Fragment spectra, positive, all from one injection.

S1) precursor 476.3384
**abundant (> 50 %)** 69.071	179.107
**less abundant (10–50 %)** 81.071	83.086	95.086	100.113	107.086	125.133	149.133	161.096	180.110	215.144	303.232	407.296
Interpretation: Small ions: 125.133 C9H17+, 107.086 C8H11+, 100.113 C6H14N+, 95.086 C7H11+, 83.086 C6H11+, 81.071 C6H9+, 69.071 C5H9+. No formula scored well. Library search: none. Retention time: 2581 s.

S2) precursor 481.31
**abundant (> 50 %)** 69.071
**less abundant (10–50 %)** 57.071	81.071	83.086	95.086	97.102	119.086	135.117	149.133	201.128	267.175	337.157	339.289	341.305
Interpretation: Small ions: 119.086 C9H11+, 97.102 C7H13+, 95.086 C7H11+, 83.086 C6H11+, 81.071 C6H9+, 69.071 C5H9+. No formula scored well. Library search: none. Retention time: 2581 s.

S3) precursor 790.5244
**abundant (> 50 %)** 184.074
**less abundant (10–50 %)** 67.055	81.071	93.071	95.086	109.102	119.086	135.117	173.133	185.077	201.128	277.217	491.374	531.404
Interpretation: Small ions: 173.133 C13H17+, 119.086 C9H11+, 109.102 C8H13+, 95.086 C7H11+, 93.071 C7H9+, 81.071 C6H9+, 67.055 C5H7+. No formula scored well. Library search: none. Retention time: 2582 s.

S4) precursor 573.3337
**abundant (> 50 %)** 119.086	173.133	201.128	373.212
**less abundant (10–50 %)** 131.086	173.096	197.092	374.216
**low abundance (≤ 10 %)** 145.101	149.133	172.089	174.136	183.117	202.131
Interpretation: Small ions: 173.133 C13H17+, 145.101 C11H13+, 131.086 C10H11+, 119.086 C9H11+. No formula scored well. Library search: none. Retention time: 2582 s.

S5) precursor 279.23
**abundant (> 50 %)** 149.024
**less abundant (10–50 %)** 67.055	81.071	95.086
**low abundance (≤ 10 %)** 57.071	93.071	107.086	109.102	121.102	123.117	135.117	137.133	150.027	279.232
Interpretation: Small ions: 67.055 C5H7+, 57.071 C4H9+. No formula scored well. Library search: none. Retention time: 2583 s.

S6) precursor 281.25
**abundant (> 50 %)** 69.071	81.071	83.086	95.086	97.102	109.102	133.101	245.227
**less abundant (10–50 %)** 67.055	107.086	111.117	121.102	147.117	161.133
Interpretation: Small ions: 111.117 C8H15+, 109.102 C8H13+, 107.086 C8H11+, 97.102 C7H13+, 95.086 C7H11+, 83.086 C6H11+, 81.071 C6H9+, 69.071 C5H9+, 67.055 C5H7+. No formula scored well. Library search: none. Retention time: 2583 s.

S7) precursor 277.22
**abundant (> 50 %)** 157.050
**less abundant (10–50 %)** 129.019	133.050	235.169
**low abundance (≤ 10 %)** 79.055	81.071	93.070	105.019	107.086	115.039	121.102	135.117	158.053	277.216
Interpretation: No formula scored well. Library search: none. Retention time: 2583 s.

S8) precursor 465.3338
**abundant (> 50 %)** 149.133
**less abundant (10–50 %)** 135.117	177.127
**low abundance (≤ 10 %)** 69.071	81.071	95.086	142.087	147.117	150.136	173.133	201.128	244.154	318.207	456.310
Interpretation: Small ions: 173.133 C13H17+, 142.087 C7H12NO2+, 95.086 C7H11+, 81.071 C6H9+, 69.071 C5H9+. No formula scored well. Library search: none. Retention time: 2584 s.

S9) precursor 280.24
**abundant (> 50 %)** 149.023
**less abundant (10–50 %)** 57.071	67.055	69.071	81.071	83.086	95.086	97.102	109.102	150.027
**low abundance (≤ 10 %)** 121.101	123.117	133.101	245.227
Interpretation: Small ions: 133.101 C10H13+, 123.117 C9H15+, 121.101 C9H13+, 109.102 C8H13+, 97.102 C7H13+, 95.086 C7H11+, 83.086 C6H11+, 81.071 C6H9+, 69.071 C5H9+, 67.055 C5H7+, 57.071 C4H9+. No formula scored well. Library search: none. Retention time: 2584 s.

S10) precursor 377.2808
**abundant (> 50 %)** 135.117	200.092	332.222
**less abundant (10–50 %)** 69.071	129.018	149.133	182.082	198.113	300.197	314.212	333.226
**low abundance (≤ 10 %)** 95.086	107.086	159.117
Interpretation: Small ions: 159.117 C12H15+, 107.086 C8H11+, 95.086 C7H11+, 69.071 C5H9+. No formula scored well. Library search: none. Retention time: 2585 s.

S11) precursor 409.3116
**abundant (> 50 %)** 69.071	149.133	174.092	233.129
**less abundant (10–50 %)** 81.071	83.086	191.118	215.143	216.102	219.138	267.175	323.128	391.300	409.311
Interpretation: Small ions: 83.086 C6H11+, 81.071 C6H9+, 69.071 C5H9+. No formula scored well. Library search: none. Retention time: 2585 s.

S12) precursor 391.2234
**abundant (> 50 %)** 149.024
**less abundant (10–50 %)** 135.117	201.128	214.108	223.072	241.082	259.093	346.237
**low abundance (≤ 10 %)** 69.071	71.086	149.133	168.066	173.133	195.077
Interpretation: Small ions: 173.133 C13H17+, 71.086 C5H11+, 69.071 C5H9+. No formula scored well. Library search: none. Retention time: 2585 s.

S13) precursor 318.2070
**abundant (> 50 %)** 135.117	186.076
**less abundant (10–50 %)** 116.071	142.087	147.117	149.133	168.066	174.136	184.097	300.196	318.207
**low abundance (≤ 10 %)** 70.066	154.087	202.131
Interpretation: Small ions: 147.117 C11H15+, 116.071 C5H10NO2+, 70.066 C4H8N+. No formula scored well. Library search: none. Retention time: 2586 s.

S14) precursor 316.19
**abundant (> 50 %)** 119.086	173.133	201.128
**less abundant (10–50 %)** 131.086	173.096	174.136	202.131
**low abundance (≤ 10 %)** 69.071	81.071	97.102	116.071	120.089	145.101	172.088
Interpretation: Small ions: 173.133 C13H17+, 145.101 C11H13+, 131.086 C10H11+, 119.086 C9H11+. No formula scored well. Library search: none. Retention time: 2586 s.

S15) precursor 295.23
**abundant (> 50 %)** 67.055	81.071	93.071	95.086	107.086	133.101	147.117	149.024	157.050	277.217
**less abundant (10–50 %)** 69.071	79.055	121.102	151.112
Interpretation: Small ions: 95.086 C7H11+, 93.071 C7H9+, 81.071 C6H9+, 79.055 C6H7+, 69.071 C5H9+, 67.055 C5H7+. No formula scored well. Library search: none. Retention time: 2587 s.

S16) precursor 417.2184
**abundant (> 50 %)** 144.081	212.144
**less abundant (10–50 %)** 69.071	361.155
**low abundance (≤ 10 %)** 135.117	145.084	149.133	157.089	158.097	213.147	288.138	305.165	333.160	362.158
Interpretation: Small ions: 144.081 C10H10N+, 69.071 C5H9+. No formula scored well. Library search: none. Retention time: 2587 s.

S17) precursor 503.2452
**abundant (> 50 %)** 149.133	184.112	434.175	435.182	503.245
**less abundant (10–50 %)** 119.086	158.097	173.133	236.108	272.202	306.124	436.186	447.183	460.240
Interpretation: Small ions: 173.133 C13H17+, 158.097 C11H12N+, 119.086 C9H11+. No formula scored well. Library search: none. Retention time: 2589 s.

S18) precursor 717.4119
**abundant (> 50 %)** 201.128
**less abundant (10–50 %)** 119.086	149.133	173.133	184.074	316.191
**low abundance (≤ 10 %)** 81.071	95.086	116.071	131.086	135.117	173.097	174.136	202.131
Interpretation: Small ions: 173.133 C13H17+, 131.086 C10H11+, 119.086 C9H11+, 116.071 C5H10NO2+. No formula scored well. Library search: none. Retention time: 2590 s.

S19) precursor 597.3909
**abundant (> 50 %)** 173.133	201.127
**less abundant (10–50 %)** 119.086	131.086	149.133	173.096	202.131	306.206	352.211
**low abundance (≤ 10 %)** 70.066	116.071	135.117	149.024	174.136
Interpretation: Small ions: 173.133 C13H17+, 131.086 C10H11+, 119.086 C9H11+, 116.071 C5H10NO2+, 70.066 C4H8N+. No formula scored well. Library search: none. Retention time: 2591 s.

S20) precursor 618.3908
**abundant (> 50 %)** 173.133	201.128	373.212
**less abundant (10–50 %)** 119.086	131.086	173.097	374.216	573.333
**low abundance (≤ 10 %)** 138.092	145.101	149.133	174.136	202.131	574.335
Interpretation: Small ions: 173.133 C13H17+, 131.086 C10H11+, 119.086 C9H11+. No formula scored well. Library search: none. Retention time: 2592 s.

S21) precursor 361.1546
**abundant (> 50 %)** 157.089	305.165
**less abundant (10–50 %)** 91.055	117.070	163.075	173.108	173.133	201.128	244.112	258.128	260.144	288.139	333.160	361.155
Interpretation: Small ions: 173.133 C13H17+, 173.108 C11H13N2+, 117.070 C9H9+, 91.055 C7H7+. Commonly read as 91.055 (benzyl or tropylium), though other structures fit. No formula scored well. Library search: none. Retention time: 2594 s.

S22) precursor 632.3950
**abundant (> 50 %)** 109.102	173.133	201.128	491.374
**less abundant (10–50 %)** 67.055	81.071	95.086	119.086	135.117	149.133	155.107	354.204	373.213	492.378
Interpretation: Small ions: 173.133 C13H17+, 119.086 C9H11+, 109.102 C8H13+, 95.086 C7H11+, 81.071 C6H9+, 67.055 C5H7+. No formula scored well. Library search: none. Retention time: 2595 s.

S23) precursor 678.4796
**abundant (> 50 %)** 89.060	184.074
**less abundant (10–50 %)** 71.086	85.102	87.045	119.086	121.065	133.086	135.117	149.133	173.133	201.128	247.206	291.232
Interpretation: Small ions: 173.133 C13H17+, 121.065 C8H9O+, 119.086 C9H11+, 89.060 C4H9O2+, 87.045 C4H7O2+, 85.102 C6H13+, 71.086 C5H11+. Commonly read as 89.060 (polyethylene glycol unit), though other structures fit. No formula scored well. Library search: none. Retention time: 2596 s.

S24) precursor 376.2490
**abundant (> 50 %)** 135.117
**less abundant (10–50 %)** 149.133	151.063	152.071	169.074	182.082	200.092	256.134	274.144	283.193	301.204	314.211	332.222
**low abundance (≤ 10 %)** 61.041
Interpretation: Small ions: 152.071 C8H10NO2+. No formula scored well. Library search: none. Retention time: 2597 s.

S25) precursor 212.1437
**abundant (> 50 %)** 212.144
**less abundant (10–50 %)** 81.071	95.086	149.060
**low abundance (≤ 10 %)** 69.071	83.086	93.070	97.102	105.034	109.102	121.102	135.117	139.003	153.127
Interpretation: Small ions: 93.070 C7H9+, 81.071 C6H9+. No formula scored well. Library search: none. Retention time: 2597 s.

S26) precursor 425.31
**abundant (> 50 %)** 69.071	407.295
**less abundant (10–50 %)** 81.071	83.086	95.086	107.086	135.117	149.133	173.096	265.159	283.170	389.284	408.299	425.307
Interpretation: Small ions: 107.086 C8H11+, 95.086 C7H11+, 83.086 C6H11+, 81.071 C6H9+, 69.071 C5H9+. No formula scored well. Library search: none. Retention time: 2602 s.

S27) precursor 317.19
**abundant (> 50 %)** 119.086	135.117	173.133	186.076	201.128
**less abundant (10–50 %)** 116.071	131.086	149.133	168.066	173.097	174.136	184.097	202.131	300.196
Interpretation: Small ions: 173.133 C13H17+, 131.086 C10H11+, 119.086 C9H11+, 116.071 C5H10NO2+. No formula scored well. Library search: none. Retention time: 2606 s.

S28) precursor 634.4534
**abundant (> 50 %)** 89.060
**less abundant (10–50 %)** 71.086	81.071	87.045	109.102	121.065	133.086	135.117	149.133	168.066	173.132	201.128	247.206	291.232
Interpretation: Small ions: 173.132 C13H17+, 121.065 C8H9O+, 109.102 C8H13+, 89.060 C4H9O2+, 87.045 C4H7O2+, 81.071 C6H9+, 71.086 C5H11+. Commonly read as 89.060 (polyethylene glycol unit), though other structures fit. No formula scored well. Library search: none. Retention time: 2606 s.

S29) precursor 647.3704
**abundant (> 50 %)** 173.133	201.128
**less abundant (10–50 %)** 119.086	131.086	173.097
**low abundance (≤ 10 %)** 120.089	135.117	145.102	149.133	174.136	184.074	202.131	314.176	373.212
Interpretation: Small ions: 173.133 C13H17+, 131.086 C10H11+, 119.086 C9H11+. No formula scored well. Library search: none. Retention time: 2607 s.

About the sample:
Organism or sample type: Aspergillus aculeatus
MS platform: Q Exactive
Project: FAC-MS A terreus
Accession: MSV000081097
